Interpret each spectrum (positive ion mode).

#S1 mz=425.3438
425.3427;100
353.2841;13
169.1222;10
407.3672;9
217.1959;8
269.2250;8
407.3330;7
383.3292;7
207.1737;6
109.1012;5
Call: Best ion formula, uncertain: C29H45O2+. Retention 781 s.
Assigned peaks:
109.1012 C8H13+
169.1222 C10H17O2+
207.1737 C14H23O+
217.1959 C16H25+
269.2250 C20H29+
353.2841 C25H37O+
383.3292 C27H43O+
407.3330 C29H43O+
425.3427 C29H45O2+ (precursor)

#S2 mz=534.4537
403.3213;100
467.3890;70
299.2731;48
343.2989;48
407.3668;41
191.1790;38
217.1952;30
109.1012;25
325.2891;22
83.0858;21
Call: [M+NH4]+ of C33H56O4; a weak lead is COC(C)(C)C=CCC(C)(O)C1CCC2(C)C1CCC1C3(C)CCC(OC(C)=O)C(C)(C)C3CCC12C or something close to it. Retention 781 s.
Assigned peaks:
83.0858 C6H11+
109.1012 C8H13+
217.1952 C16H25+
299.2731 C22H35+
343.2989 C24H39O+
403.3213 C26H43O3+
407.3668 C30H47+
467.3890 C32H51O2+
Ranked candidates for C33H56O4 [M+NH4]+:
0.17 COC(C)(C)C=CCC(C)(O)C1CCC2(C)C1CCC1C3(C)CCC(OC(C)=O)C(C)(C)C3CCC12C
0.83 other

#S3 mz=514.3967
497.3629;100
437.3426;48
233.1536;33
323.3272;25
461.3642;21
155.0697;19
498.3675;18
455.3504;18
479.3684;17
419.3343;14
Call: Candidate ion formulas, none certain: C29H56NO4S+, score 0.13. Retention 783 s.

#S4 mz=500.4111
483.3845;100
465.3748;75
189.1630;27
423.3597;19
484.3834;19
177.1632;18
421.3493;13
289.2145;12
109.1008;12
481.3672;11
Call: Ion C32H54NO3+, likely [M+NH4]+ of C32H50O3; structure open. Retention 783 s.
Assigned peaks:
109.1008 C8H13+
177.1632 C13H21+
289.2145 C19H29O2+
423.3597 C30H47O+
465.3748 C32H49O2+
483.3845 C32H51O3+

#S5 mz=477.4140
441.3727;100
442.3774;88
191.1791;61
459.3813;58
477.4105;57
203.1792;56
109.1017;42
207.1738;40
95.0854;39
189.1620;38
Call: Ion C30H54NO3+, likely [M+NH4]+ of C30H50O3; structure open. What was isolated is the M+1 isotope of that ion. Retention 785 s.

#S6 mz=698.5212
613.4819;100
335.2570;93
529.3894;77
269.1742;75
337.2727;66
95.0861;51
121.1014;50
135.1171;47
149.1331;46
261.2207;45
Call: Low-mass fragments fit 95.0861 C7H11+. Retention 787 s.

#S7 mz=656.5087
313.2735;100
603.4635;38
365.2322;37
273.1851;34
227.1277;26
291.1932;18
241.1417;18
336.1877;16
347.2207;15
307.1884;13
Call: [M+NH4]+ of C37H66O8; a weak lead is CCCCCC(O)C=CC1C(O)CC(O)C1CC=CCC(=O)OC(CO)COC(=O)CCCCCCCCCCCCC(C)C or something close to it. Retention 788 s.
Assigned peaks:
227.1277 C12H19O4+
273.1851 C18H25O2+
313.2735 C19H37O3+
347.2207 C21H31O4+
603.4635 C37H63O6+

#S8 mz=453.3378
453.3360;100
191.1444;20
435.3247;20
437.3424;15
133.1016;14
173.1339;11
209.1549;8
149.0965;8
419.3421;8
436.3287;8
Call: Ion formula C30H45O3+; adduct and structure open. Retention 789 s.

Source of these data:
Source given for the study: eudicotyledons
Mass spectrometer: Maxis II q-TOF
Preparation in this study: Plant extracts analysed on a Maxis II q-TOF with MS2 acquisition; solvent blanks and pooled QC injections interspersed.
Dataset: Various plant parts
Tags: Euphorbia, LC-MS
